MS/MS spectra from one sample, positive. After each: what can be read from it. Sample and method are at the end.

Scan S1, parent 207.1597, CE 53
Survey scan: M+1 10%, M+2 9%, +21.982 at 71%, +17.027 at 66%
{55.055, 3.1},{57.070, 17.1} (C4H9+),{59.049, 6.0} (C3H7O+),{73.065, 23.2} (C4H9O+),{81.070, 3.8},{83.086, 7.0} (C6H11+),{89.060, 100.0} (C4H9O2+),{90.063, 4.9},{91.055, 5.1} (C7H7+),{93.070, 3.4},{95.086, 3.7},{101.096, 14.1} (C6H13O+),{105.070, 4.3} (C8H9+),{107.071, 4.3} (C4H11O3+),{133.086, 15.0} (C6H13O3+ (C4H10O lost)),{145.123, 3.7},{146.060, 5.4},{151.097, 11.9} (C6H15O4+ (C4H8 lost))
Interpretation: [M+H]+ of C10H22O4; best candidate, uncertain: Triethylene glycol monobutyl ether, CCCCOCCOCCOCCO. Likely class: Organooxygen compounds. Retention 4.4 min.
Candidates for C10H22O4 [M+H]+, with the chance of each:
  69% Triethylene glycol monobutyl ether, CCCCOCCOCCOCCO
  31% something else

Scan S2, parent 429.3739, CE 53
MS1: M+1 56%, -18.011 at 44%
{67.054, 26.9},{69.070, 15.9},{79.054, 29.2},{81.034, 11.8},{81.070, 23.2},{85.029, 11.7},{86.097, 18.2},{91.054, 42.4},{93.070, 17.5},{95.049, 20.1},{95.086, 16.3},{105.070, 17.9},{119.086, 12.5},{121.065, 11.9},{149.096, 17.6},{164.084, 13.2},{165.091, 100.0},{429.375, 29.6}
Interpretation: By mass alone: 165.091 C10H13O2+, 149.096 C10H13O+, 121.065 C8H9O+, 119.086 C9H11+, 105.070 C8H9+, 95.086 C7H11+, 95.049 C6H7O+, 93.070 C7H9+, 91.054 C7H7+, 86.097 C5H12N+, 85.029 C4H5O2+, 81.070 C6H9+, 81.034 C5H5O+, 79.054 C6H7+, 69.070 C5H9+, 67.054 C5H7+. Often a marker: 91.054 (benzyl or tropylium), 86.097 (leucine or isoleucine immonium); isomers are possible. Retention 4.3 min.

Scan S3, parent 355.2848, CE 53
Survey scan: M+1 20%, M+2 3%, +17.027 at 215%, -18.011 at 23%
{67.054, 100.0} (C5H7+),{69.070, 34.7} (C5H9+),{79.054, 43.2} (C6H7+),{81.070, 95.8} (C6H9+),{83.086, 22.1} (C6H11+),{91.054, 36.0} (C7H7+),{93.070, 27.7} (C7H9+),{95.086, 76.5} (C7H11+),{97.101, 19.1} (C7H13+),{105.070, 17.1} (C8H9+),{107.086, 18.3} (C8H11+),{109.101, 41.4} (C8H13+),{121.101, 31.3} (C9H13+),{123.117, 21.5} (C9H15+),{135.117, 18.3} (C10H15+),{245.227, 33.0} (C18H29+),{263.237, 37.0} (C18H31O+ (C3H8O3 lost)),{337.274, 21.4} (C21H37O3+ (H2O lost))
Interpretation: Composition C21H39O4+; not identified further. Retention 4.2 min.

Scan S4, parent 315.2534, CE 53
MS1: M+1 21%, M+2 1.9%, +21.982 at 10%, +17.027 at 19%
{67.054, 90.8} (C5H7+),{69.070, 29.2} (C5H9+),{79.054, 39.0} (C6H7+),{81.070, 100.0} (C6H9+),{83.086, 20.8} (C6H11+),{91.054, 24.9} (C7H7+),{93.070, 22.9} (C7H9+),{95.086, 77.5} (C7H11+),{97.101, 18.9} (C7H13+),{107.086, 15.3} (C8H11+),{109.101, 49.6} (C8H13+),{121.101, 20.7} (C9H13+),{123.117, 26.1} (C9H15+),{135.117, 15.5} (C10H15+),{261.222, 20.2} (C18H29O+ (3 H2O lost)),{279.232, 69.3} (C18H31O2+ (2 H2O lost)),{280.236, 14.8},{299.259, 14.7}
Interpretation: A weak lead: FA 18:1;O2, C18H34O4, [M+H]+. Retention 4.2 min.

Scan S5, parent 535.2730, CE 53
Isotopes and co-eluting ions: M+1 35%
{67.054, 14.1} (C5H7+),{70.065, 17.7} (C4H8N+),{79.054, 13.7} (C6H7+),{81.070, 14.1} (C6H9+),{86.097, 12.0} (C5H12N+),{91.054, 14.7} (C7H7+),{95.049, 9.9} (C6H7O+),{95.086, 9.2} (C7H11+),{105.070, 10.6} (C8H9+),{116.071, 11.9} (C5H10NO2+),{120.081, 9.9} (C8H10N+),{126.022, 15.7},{299.062, 9.4},{435.254, 11.0},{463.274, 13.2},{481.282, 20.6},{507.279, 10.1} (C20H39N6O9+ (CO lost)),{535.271, 100.0} (C21H39N6O10+ precursor)
Interpretation: Best ion formula, uncertain: C21H39N6O10+. This spectrum alone may not be enough to confirm it. Retention 4.2 min.

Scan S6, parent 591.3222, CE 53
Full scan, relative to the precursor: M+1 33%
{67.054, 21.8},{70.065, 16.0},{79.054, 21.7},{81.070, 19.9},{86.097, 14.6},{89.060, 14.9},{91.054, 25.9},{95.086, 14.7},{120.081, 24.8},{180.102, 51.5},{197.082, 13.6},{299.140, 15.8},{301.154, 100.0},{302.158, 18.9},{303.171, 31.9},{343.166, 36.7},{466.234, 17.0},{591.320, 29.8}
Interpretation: Tentative formulas, best first: C30H47N4O6S+ 0.20. By mass alone: 120.081 C8H10N+, 95.086 C7H11+, 91.054 C7H7+, 89.060 C4H9O2+, 86.097 C5H12N+, 81.070 C6H9+, 79.054 C6H7+, 70.065 C4H8N+, 67.054 C5H7+. Often a marker: 120.081 (phenylalanine immonium), 91.054 (benzyl or tropylium), 70.065 (proline immonium); isomers are possible. Retention 4.1 min.

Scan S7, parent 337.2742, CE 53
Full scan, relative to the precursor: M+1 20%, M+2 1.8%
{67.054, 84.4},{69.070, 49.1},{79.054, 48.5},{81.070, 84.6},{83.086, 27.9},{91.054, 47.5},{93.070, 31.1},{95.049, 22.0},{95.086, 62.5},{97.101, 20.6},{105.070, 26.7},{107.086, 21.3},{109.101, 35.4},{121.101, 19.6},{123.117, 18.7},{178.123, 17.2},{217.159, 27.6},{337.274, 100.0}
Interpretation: By mass alone: 123.117 C9H15+, 121.101 C9H13+, 109.101 C8H13+, 107.086 C8H11+, 105.070 C8H9+, 97.101 C7H13+, 95.086 C7H11+, 95.049 C6H7O+, 93.070 C7H9+, 91.054 C7H7+, 83.086 C6H11+, 81.070 C6H9+, 79.054 C6H7+, 69.070 C5H9+, 67.054 C5H7+. Often a marker: 91.054 (benzyl or tropylium); isomers are possible. Retention 4.3 min.

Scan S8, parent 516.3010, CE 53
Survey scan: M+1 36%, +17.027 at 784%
{67.054, 48.5} (C5H7+),{69.070, 23.2} (C5H9+),{70.065, 30.7} (C4H8N+),{79.054, 50.8} (C6H7+),{81.070, 47.2} (C6H9+),{86.097, 67.0} (C5H12N+),{91.054, 94.7} (C7H7+),{93.070, 33.1} (C7H9+),{95.049, 31.2} (C6H7O+),{95.086, 33.0} (C7H11+),{105.070, 46.0} (C8H9+),{107.086, 24.3} (C8H11+),{119.086, 23.0} (C9H11+),{126.022, 100.0} (C2H8NO3S+),{337.253, 28.9} (C24H33O+),{462.268, 63.7} (C26H40NO4S+ (3 H2O lost)),{464.283, 50.0},{480.279, 34.3} (C26H42NO5S+ (2 H2O lost))
Interpretation: [M+H]+ of C26H45NO7S; a weak lead is taurohyocholic acid, CC(CCC(=O)NCCS(=O)(=O)O)C1CCC2C3C(O)C(O)C4CC(O)CCC4(C)C3CCC12C or something close to it. Retention 4.3 min.
Candidates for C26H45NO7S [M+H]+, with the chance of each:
  8% CC(CCC(=O)NCCS(=O)(=O)O)C1CCC2C3(O)CCC4CC(O)CCC4(C)C3CC(O)C12C
  3% taurohyocholic acid, CC(CCC(=O)NCCS(=O)(=O)O)C1CCC2C3C(O)C(O)C4CC(O)CCC4(C)C3CCC12C
  89% something else

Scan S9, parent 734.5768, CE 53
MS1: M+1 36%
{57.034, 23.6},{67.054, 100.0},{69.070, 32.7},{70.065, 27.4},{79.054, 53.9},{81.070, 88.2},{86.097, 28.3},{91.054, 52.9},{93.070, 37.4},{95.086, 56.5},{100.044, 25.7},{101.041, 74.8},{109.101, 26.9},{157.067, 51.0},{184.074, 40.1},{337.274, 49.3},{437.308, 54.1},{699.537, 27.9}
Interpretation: By mass alone: 109.101 C8H13+, 95.086 C7H11+, 93.070 C7H9+, 91.054 C7H7+, 86.097 C5H12N+, 81.070 C6H9+, 79.054 C6H7+, 70.065 C4H8N+, 69.070 C5H9+, 67.054 C5H7+, 57.034 C3H5O+. Often a marker: 91.054 (benzyl or tropylium), 70.065 (proline immonium); isomers are possible. Retention 4.2 min.

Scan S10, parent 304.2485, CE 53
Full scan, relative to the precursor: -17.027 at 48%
{67.054, 8.1} (C5H7+),{69.070, 51.0} (C5H9+),{79.054, 7.1} (C6H7+),{81.070, 7.8} (C6H9+),{91.054, 9.3} (C7H7+),{93.070, 5.9} (C7H9+),{95.049, 5.3} (C6H7O+),{95.086, 5.9} (C7H11+),{105.070, 5.0} (C8H9+),{107.086, 4.0},{111.117, 100.0} (C8H15+),{112.120, 8.0},{121.102, 3.9},{144.139, 10.7} (C8H18NO+),{149.097, 3.8},{180.102, 16.7},{199.170, 21.8} (C12H23O2+),{256.264, 4.2}
Interpretation: Best ion formula, uncertain: C16H34NO4+. This spectrum alone may not be enough to confirm it. Retention 4.2 min.
Candidates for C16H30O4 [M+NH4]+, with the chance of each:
  12% 2,2,4-Trimethyl-1,3-pentadienol diisobutyrate, CC(C)C(=O)OCC(C)(C)C(OC(=O)C(C)C)C(C)C
  88% something else

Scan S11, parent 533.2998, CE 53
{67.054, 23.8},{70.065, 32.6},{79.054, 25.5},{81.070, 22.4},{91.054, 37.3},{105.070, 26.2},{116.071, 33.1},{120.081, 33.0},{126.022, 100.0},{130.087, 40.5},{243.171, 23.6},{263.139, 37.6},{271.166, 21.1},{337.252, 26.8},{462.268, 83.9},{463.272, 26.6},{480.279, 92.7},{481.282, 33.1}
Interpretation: By mass alone: 130.087 C6H12NO2+, 120.081 C8H10N+, 116.071 C5H10NO2+, 105.070 C8H9+, 91.054 C7H7+, 81.070 C6H9+, 79.054 C6H7+, 70.065 C4H8N+, 67.054 C5H7+. Often a marker: 120.081 (phenylalanine immonium), 91.054 (benzyl or tropylium), 70.065 (proline immonium); isomers are possible. The spectrum may be mixed. Retention 4.2 min.

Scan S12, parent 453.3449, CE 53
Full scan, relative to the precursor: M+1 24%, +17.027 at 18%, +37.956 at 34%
{57.070, 7.3} (C4H9+),{62.060, 19.9} (C2H8NO+),{67.054, 7.8} (C5H7+),{71.086, 8.4} (C5H11+),{79.054, 6.0} (C6H7+),{81.070, 8.7} (C6H9+),{83.086, 7.1} (C6H11+),{85.101, 5.7} (C6H13+),{91.054, 6.2} (C7H7+),{95.086, 9.3} (C7H11+),{98.984, 6.6},{100.112, 19.7} (C6H14N+),{209.165, 11.2} (C12H21N2O+),{210.150, 9.9} (C12H20NO2+),{282.280, 9.7} (C18H36NO+),{313.274, 100.0} (C19H37O3+),{435.333, 7.6} (C24H43N4O3+ (H2O lost)),{453.345, 44.1} (C24H45N4O4+ precursor)
Interpretation: Likely formula C24H44N4O4 ([M+H]+, ion C24H45N4O4+). Retention 4.4 min.
Candidates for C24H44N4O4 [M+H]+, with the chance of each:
  18% O=C1CCCCC(=O)NCCCCCCNC(=O)CCCCC(=O)NCCCCCCN1
  82% something else

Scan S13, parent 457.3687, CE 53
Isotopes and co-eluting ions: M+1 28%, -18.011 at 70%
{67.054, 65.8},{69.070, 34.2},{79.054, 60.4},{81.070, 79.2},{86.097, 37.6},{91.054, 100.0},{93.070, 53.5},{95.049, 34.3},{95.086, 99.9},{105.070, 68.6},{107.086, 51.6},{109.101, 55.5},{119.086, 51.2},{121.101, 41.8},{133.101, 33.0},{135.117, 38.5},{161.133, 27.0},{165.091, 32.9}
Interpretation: By mass alone: 165.091 C10H13O2+, 161.133 C12H17+, 135.117 C10H15+, 133.101 C10H13+, 121.101 C9H13+, 119.086 C9H11+, 109.101 C8H13+, 107.086 C8H11+, 105.070 C8H9+, 95.086 C7H11+, 95.049 C6H7O+, 93.070 C7H9+, 91.054 C7H7+, 86.097 C5H12N+, 81.070 C6H9+, 79.054 C6H7+, 69.070 C5H9+, 67.054 C5H7+. Often a marker: 91.054 (benzyl or tropylium), 86.097 (leucine or isoleucine immonium); isomers are possible. Retention 4.2 min.

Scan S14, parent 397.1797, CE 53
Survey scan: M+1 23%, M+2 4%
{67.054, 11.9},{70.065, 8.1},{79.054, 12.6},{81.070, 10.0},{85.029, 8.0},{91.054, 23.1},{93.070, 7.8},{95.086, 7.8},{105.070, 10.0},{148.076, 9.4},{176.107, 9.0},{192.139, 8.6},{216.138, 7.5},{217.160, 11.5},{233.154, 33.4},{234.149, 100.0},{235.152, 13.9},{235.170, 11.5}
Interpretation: Tentative formulas, best first: C19H29N2O5S+ 0.83. If C19H29N2O5S+: fragment formulas: 235.170 C15H23O2+, 234.149 C14H20NO2+, 233.154 C15H21O2+, 217.160 C15H21O+, 216.138 C14H18NO+, 192.139 C12H18NO+, 176.107 C11H14NO+, 148.076 C9H10NO+, 105.070 C8H9+, 95.086 C7H11+, 93.070 C7H9+, 91.054 C7H7+, 85.029 C4H5O2+, 81.070 C6H9+, 79.054 C6H7+, 70.065 C4H8N+, 67.054 C5H7+. Retention 4.2 min.

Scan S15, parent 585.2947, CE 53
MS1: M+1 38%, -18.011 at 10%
{67.054, 26.0} (C5H7+),{70.065, 74.2} (C4H8N+),{79.054, 23.7} (C6H7+),{81.070, 24.7} (C6H9+),{86.097, 50.0} (C5H12N+),{91.054, 44.8} (C7H7+),{95.086, 19.8} (C7H11+),{103.054, 32.4} (C8H7+),{116.071, 86.4} (C5H10NO2+),{120.081, 95.4} (C8H10N+),{154.087, 27.2} (C8H12NO2+),{182.082, 64.3} (C9H12NO3+),{210.077, 18.2} (C10H12NO4+),{263.139, 31.2} (C14H19N2O3+),{295.166, 79.7} (C15H23N2O4+),{323.160, 100.0} (C16H23N2O5+),{324.163, 18.7},{442.234, 26.7} (C24H32N3O5+)
Interpretation: Likely formula C30H40N4O8 ([M+H]+, ion C30H41N4O8+). Retention 4.2 min.

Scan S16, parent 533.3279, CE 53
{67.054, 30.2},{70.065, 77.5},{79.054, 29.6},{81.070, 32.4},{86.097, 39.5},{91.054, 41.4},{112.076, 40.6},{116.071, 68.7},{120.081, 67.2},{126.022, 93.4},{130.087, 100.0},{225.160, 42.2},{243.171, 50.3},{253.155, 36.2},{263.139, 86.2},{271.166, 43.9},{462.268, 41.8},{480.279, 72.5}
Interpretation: Tentative formulas, best first: C26H49N2O7S+ 0.09. By mass alone: 130.087 C6H12NO2+, 120.081 C8H10N+, 116.071 C5H10NO2+, 112.076 C6H10NO+, 91.054 C7H7+, 86.097 C5H12N+, 81.070 C6H9+, 79.054 C6H7+, 70.065 C4H8N+, 67.054 C5H7+. Often a marker: 120.081 (phenylalanine immonium), 91.054 (benzyl or tropylium), 86.097 (leucine or isoleucine immonium); isomers are possible. The spectrum may be mixed. Retention 4.1 min.

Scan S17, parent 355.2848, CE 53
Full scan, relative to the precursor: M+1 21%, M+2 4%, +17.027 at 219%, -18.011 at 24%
{67.054, 100.0} (C5H7+),{69.070, 26.4} (C5H9+),{79.054, 46.4} (C6H7+),{81.070, 93.5} (C6H9+),{83.086, 20.2} (C6H11+),{91.054, 39.7} (C7H7+),{93.070, 26.0} (C7H9+),{95.086, 66.0} (C7H11+),{97.101, 16.0} (C7H13+),{105.070, 18.7} (C8H9+),{107.086, 17.9} (C8H11+),{109.101, 35.2} (C8H13+),{121.101, 23.7} (C9H13+),{123.117, 26.1} (C9H15+),{135.117, 15.3} (C10H15+),{245.227, 50.0} (C18H29+),{263.238, 54.4} (C18H31O+ (C3H8O3 lost)),{337.274, 39.9} (C21H37O3+ (H2O lost))
Interpretation: Likely formula C21H38O4 ([M+H]+, ion C21H39O4+). Retention 4.3 min.

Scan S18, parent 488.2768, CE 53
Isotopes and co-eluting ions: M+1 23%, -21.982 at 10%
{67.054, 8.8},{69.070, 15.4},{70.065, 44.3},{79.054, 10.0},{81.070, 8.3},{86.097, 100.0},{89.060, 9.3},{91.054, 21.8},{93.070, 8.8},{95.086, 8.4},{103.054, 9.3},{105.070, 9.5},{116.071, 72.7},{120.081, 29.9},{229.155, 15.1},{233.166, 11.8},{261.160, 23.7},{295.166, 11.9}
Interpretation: Tentative formulas, best first: C26H38N3O6+ 0.47. By mass alone: 120.081 C8H10N+, 116.071 C5H10NO2+, 105.070 C8H9+, 103.054 C8H7+, 95.086 C7H11+, 93.070 C7H9+, 91.054 C7H7+, 89.060 C4H9O2+, 86.097 C5H12N+, 81.070 C6H9+, 79.054 C6H7+, 70.065 C4H8N+, 69.070 C5H9+, 67.054 C5H7+. Often a marker: 120.081 (phenylalanine immonium), 91.054 (benzyl or tropylium), 86.097 (leucine or isoleucine immonium); isomers are possible. Retention 4.2 min.

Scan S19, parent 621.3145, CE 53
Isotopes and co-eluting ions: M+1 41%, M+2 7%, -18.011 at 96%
{67.054, 27.2} (C5H7+),{70.065, 52.9} (C4H8N+),{74.060, 35.1} (C3H8NO+),{79.054, 25.6} (C6H7+),{81.070, 22.6} (C6H9+),{84.045, 29.7} (C4H6NO+),{86.097, 62.3} (C5H12N+),{91.054, 44.2} (C7H7+),{93.070, 19.3} (C7H9+),{95.049, 18.7} (C6H7O+),{103.054, 23.4} (C8H7+),{116.071, 55.2} (C5H10NO2+),{120.081, 59.9} (C8H10N+),{184.074, 20.8},{218.103, 100.0} (C9H16NO5+),{263.140, 60.1} (C14H19N2O3+),{331.187, 69.0} (C15H27N2O6+),{359.182, 91.6} (C16H27N2O7+)
Interpretation: Likely formula C30H44N4O10 ([M+H]+, ion C30H45N4O10+). Retention 4.3 min.

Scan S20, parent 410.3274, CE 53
{67.054, 34.9} (C5H7+),{69.070, 24.4} (C5H9+),{70.065, 19.6} (C4H8N+),{79.054, 41.2} (C6H7+),{81.070, 41.7} (C6H9+),{83.086, 25.4} (C6H11+),{91.054, 61.9} (C7H7+),{93.070, 28.3} (C7H9+),{95.049, 18.7} (C6H7O+),{95.086, 30.2} (C7H11+),{105.070, 32.0} (C8H9+),{107.086, 19.9} (C8H11+),{109.101, 17.9} (C8H13+),{119.086, 20.3} (C9H11+),{177.055, 20.3} (C10H9O3+),{231.138, 17.7},{357.279, 100.0} (C24H37O2+ (2 H2O + NH3 lost)),{358.283, 27.9}
Interpretation: Best ion formula, uncertain: C24H44NO4+. The spectrum may be mixed. Retention 4.2 min.

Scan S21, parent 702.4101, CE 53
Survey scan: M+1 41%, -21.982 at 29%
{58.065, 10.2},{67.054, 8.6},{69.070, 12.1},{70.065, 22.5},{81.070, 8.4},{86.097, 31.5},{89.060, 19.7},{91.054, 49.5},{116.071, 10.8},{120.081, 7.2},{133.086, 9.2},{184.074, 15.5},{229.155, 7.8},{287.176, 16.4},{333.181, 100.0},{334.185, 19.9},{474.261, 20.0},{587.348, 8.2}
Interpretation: By mass alone: 133.086 C6H13O3+, 120.081 C8H10N+, 116.071 C5H10NO2+, 91.054 C7H7+, 89.060 C4H9O2+, 86.097 C5H12N+, 81.070 C6H9+, 70.065 C4H8N+, 69.070 C5H9+, 67.054 C5H7+, 58.065 C3H8N+. Often a marker: 91.054 (benzyl or tropylium), 89.060 (polyethylene glycol unit), 70.065 (proline immonium); isomers are possible. Retention 4.2 min.

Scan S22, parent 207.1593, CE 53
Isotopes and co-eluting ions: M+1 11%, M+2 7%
{57.070, 18.6} (C4H9+),{59.049, 7.6} (C3H7O+),{67.054, 11.1} (C5H7+),{73.065, 24.9} (C4H9O+),{79.054, 11.2} (C6H7+),{81.070, 13.9} (C6H9+),{83.086, 8.5} (C6H11+),{89.060, 100.0} (C4H9O2+),{91.054, 11.8} (C7H7+),{93.070, 9.1} (C7H9+),{95.049, 7.7} (C6H7O+),{95.086, 13.0} (C7H11+),{101.096, 15.2} (C6H13O+),{105.070, 6.8} (C8H9+),{107.086, 9.2} (C8H11+),{133.086, 13.2} (C6H13O3+ (C4H10O lost)),{147.117, 5.5},{151.097, 10.3} (C6H15O4+ (C4H8 lost))
Interpretation: [M+H]+ of C10H22O4; best candidate, uncertain: Triethylene glycol monobutyl ether, CCCCOCCOCCOCCO. Likely class: Organooxygen compounds. Retention 4.3 min.
Candidates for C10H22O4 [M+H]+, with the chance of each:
  65% Triethylene glycol monobutyl ether, CCCCOCCOCCOCCO
  35% something else

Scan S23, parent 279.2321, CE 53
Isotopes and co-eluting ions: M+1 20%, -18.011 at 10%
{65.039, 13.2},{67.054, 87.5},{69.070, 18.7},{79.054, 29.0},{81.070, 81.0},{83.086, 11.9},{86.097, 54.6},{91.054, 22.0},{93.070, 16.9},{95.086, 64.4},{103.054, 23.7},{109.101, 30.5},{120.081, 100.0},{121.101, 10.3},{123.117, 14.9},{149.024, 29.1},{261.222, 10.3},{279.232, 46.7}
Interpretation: Losses from the precursor: H2O to 261.222. By mass alone: 123.117 C9H15+, 121.101 C9H13+, 109.101 C8H13+, 95.086 C7H11+, 93.070 C7H9+, 91.054 C7H7+, 86.097 C5H12N+, 83.086 C6H11+, 81.070 C6H9+, 79.054 C6H7+, 69.070 C5H9+, 67.054 C5H7+, 65.039 C5H5+. Often a marker: 91.054 (benzyl or tropylium), 86.097 (leucine or isoleucine immonium); isomers are possible. Retention 4.3 min.

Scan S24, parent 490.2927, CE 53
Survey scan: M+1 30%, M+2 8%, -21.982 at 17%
{67.054, 4.7} (C5H7+),{69.070, 14.4} (C5H9+),{70.065, 19.6} (C4H8N+),{79.054, 5.2} (C6H7+),{86.097, 100.0} (C5H12N+),{87.100, 5.4},{91.054, 7.4} (C7H7+),{103.054, 6.6} (C8H7+),{116.071, 32.1} (C5H10NO2+),{120.081, 10.3} (C8H10N+),{165.091, 12.6} (C10H13O2+),{207.102, 35.7} (C12H15O3+),{208.106, 4.4},{229.155, 12.6} (C11H21N2O3+),{234.149, 18.7} (C14H20NO2+),{261.160, 7.3} (C15H21N2O2+),{262.144, 17.9} (C15H20NO3+),{473.402, 7.9}
Interpretation: Likely formula C26H39N3O6 ([M+H]+, ion C26H40N3O6+). Likely class: Carboxylic acids and derivatives. Retention 4.2 min.

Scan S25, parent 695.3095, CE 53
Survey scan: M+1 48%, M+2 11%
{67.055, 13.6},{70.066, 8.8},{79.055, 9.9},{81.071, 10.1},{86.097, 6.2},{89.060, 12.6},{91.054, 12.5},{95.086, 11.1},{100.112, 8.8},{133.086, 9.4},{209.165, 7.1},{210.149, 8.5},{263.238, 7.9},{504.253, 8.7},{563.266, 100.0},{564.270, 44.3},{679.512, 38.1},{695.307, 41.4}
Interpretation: Losses from the precursor: C5H8O4 to 563.266. By mass alone: 133.086 C6H13O3+, 100.112 C6H14N+, 95.086 C7H11+, 91.054 C7H7+, 89.060 C4H9O2+. Retention 4.2 min.

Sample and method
Organism listed for the study: Mus musculus
Instrument: Thermo Q Exactive Orbitrap
Sample: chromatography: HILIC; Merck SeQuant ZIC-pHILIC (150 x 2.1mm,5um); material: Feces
Data set: Human to mouse microbiota transfer model demonstrates disease-modifying effects of the short-chain fatty acid biotherapy modified microbiota
